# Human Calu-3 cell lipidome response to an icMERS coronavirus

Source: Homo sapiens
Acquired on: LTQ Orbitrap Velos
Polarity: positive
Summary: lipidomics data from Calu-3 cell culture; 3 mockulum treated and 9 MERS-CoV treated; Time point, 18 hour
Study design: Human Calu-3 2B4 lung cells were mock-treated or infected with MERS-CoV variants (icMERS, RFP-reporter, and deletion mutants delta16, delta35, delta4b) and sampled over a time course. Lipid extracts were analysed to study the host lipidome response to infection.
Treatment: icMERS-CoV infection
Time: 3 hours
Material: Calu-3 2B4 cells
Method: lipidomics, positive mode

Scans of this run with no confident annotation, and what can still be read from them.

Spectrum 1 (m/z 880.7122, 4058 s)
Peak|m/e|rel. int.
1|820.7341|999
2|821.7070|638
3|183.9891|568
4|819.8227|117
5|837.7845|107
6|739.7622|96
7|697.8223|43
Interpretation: Tentative composition C50H100NNaO7P+. This ion alone may not settle the call.

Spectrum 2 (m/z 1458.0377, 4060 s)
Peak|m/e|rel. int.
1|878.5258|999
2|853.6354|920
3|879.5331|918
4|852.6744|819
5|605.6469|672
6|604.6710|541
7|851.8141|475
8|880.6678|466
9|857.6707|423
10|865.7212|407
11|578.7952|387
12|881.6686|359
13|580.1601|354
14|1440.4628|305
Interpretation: Tentative composition C81H151O17P2+. This ion alone may not settle the call. Some main peaks are unassigned, so the spectrum may be mixed.

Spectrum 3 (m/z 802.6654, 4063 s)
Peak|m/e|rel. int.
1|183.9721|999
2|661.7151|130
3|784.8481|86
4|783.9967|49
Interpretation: Tentative composition C46H93NO7P+. A better scan would help confirm this. Some main peaks are unassigned, so the spectrum may be mixed.

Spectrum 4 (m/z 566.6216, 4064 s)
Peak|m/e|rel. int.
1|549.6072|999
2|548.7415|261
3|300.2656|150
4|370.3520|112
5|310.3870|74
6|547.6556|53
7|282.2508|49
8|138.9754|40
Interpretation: Tentative composition C38H80NO+. A better scan would help confirm this. Some main peaks are unassigned, so the spectrum may be mixed.

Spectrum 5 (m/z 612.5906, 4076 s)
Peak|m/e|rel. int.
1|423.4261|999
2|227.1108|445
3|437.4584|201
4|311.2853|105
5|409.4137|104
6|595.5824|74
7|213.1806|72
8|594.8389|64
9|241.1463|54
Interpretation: Tentative composition C38H78NO4+. A better scan would help confirm this.

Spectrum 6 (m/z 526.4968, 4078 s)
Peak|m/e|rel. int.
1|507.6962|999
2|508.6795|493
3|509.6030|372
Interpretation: Likely inorganic or metal-containing ion. A better scan would help confirm this.

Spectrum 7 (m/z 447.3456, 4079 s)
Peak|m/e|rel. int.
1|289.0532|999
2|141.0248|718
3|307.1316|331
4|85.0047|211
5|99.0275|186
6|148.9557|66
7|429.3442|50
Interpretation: Tentative composition C28H47O4+. A better scan would help confirm this. Some main peaks are unassigned, so the spectrum may be mixed.

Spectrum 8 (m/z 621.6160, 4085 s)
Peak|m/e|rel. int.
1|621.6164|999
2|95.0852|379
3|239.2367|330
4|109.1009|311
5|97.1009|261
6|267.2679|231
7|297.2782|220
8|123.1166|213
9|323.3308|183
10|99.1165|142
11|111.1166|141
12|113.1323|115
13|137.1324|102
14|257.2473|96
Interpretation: Fragments with one fitting formula: 137.1324 C10H17+, 123.1166 C9H15+, 113.1323 C8H17+, 111.1166 C8H15+, 109.1009 C8H13+, 99.1165 C7H15+, 97.1009 C7H13+, 95.0852 C7H11+. Formula candidates: C41H81O3+ (95% of fragment height). The first would be C41H80O3 as [M+H]+. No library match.

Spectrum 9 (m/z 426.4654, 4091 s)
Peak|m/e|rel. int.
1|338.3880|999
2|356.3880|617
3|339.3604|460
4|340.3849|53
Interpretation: Ion formula C28H60NO+; adduct and structure open. A better scan would help confirm this.

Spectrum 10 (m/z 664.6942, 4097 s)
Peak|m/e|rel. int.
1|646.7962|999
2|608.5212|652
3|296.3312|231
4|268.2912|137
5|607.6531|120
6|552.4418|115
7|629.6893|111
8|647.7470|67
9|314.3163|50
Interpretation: Likely inorganic or metal-containing ion.

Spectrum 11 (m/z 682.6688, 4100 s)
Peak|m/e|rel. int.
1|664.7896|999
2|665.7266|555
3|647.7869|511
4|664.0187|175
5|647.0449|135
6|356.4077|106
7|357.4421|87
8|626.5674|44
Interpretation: Tentative composition C43H88NO4+. Some main peaks are unassigned, so the spectrum may be mixed.

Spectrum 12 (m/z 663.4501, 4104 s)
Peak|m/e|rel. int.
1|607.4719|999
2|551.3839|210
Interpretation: Ion formula C42H64O4P+; adduct and structure open. A better scan would help confirm this.

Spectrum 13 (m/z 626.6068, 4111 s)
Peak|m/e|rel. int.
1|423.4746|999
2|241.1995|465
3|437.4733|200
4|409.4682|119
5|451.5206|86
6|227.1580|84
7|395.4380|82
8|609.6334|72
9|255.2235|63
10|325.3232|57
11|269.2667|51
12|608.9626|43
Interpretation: Tentative composition C39H80NO4+.

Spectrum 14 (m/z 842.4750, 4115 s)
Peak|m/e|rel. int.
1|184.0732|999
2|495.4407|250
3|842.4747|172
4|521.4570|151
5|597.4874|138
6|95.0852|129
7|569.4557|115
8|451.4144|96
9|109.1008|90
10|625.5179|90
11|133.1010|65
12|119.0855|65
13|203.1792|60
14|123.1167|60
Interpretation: Fragments with one fitting formula: 133.1010 C10H13+, 123.1167 C9H15+, 119.0855 C9H11+, 109.1008 C8H13+, 95.0852 C7H11+. No formula scored well. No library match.

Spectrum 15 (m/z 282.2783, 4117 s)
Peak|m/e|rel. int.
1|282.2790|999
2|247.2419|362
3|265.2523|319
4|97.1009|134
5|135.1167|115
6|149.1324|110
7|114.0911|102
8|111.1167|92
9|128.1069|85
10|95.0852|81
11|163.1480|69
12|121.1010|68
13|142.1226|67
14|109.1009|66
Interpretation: Precursor loses NH3 to 265.2523, H2O + NH3 to 247.2419. Tentatively the lipid FA 18:1 amide (C18H35NO, [M+H]+).

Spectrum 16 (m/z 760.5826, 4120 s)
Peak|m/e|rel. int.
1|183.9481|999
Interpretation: Ion formula C42H83NO8P+; adduct and structure open. A better scan would help confirm this. Some main peaks are unassigned, so the spectrum may be mixed.

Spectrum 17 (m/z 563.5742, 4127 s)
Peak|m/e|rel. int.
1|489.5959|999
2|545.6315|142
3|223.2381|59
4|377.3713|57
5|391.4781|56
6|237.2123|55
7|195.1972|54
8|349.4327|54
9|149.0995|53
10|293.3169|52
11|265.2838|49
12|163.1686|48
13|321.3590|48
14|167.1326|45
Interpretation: Tentative composition C38H75O2+. A better scan would help confirm this. Some main peaks are unassigned, so the spectrum may be mixed.

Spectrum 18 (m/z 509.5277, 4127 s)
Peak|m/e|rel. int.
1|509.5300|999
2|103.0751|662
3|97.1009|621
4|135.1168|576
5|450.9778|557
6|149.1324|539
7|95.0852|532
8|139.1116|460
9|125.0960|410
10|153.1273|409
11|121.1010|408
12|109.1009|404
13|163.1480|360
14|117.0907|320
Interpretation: [M+H]+ of C34H68O2; a weak lead is Methyl Tritriacontanoate, CCCCCCCCCCCCCCCCCCCCCCCCCCCCCCCCC(=O)OC or something close to it. Class: Fatty Acyls.
Chance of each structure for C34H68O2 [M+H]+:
  Methyl Tritriacontanoate, CCCCCCCCCCCCCCCCCCCCCCCCCCCCCCCCC(=O)OC, p=14%
  decyl tetracosanoate, CCCCCCCCCCCCCCCCCCCCCCCC(=O)OCCCCCCCCCC, p=8%
  octyl hexacosanoate, CCCCCCCCCCCCCCCCCCCCCCCCCC(=O)OCCCCCCCC, p=6%
  not listed, p=72%

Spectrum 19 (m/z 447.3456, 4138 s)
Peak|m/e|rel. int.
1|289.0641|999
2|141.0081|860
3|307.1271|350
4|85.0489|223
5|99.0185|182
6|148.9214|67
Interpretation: Ion formula C28H47O4+; adduct and structure open. A better scan would help confirm this. Some main peaks are unassigned, so the spectrum may be mixed.

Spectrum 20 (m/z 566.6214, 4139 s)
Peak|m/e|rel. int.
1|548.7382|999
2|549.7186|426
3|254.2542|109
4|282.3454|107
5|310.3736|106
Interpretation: Tentative composition C38H80NO+. A better scan would help confirm this.

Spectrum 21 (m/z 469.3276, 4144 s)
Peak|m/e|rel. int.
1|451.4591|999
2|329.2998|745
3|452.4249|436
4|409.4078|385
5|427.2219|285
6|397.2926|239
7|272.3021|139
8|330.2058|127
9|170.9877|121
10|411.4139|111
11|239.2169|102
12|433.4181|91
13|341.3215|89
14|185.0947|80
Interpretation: Tentative composition C28H46NaO4+. This ion alone may not settle the call.

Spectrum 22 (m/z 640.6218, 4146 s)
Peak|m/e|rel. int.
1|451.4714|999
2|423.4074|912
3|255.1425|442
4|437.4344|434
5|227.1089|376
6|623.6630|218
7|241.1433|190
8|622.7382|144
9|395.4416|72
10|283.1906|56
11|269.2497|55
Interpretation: Tentative composition C40H82NO4+. A better scan would help confirm this.

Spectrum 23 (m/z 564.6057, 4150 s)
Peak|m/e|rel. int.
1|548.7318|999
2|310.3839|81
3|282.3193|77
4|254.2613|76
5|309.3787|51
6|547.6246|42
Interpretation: Ion formula C38H78NO+; adduct and structure open. A better scan would help confirm this.

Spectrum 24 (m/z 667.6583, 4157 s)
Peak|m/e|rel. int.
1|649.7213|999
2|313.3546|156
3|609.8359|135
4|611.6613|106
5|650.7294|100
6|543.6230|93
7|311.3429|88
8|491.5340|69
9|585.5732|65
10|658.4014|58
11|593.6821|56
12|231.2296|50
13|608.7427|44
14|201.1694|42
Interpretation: Tentative composition C43H87O4+. A better scan would help confirm this. Some main peaks are unassigned, so the spectrum may be mixed.

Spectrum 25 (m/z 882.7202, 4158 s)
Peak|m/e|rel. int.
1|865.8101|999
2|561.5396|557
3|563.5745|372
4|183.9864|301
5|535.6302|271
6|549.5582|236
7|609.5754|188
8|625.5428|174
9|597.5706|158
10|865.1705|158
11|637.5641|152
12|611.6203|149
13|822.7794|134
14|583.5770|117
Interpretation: Tentative composition C52H99NO7P+. The selected precursor is its M+2 isotope peak.

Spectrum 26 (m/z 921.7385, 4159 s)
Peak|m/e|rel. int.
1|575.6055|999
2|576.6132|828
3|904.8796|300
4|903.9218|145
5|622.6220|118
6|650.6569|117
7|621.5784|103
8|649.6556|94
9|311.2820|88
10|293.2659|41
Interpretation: Tentative composition C54H102N2O7P+. This ion alone may not settle the call.

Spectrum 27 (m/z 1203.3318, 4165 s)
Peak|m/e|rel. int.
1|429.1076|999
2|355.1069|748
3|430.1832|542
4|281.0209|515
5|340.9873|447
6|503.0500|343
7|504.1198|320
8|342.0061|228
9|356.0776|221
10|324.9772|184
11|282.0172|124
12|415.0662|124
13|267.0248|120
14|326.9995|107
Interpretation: Likely siloxane background ion. A better scan would help confirm this.

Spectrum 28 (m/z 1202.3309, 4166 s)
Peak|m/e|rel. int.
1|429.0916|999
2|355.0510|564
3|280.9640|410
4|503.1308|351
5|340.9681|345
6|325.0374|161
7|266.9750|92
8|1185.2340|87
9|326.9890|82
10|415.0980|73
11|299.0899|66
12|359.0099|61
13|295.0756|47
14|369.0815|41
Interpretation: Likely siloxane background ion. A better scan would help confirm this.

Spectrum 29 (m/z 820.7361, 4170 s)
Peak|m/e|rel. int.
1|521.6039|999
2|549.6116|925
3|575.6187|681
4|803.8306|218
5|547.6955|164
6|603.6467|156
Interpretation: Tentative composition C51H98NO6+. A better scan would help confirm this.
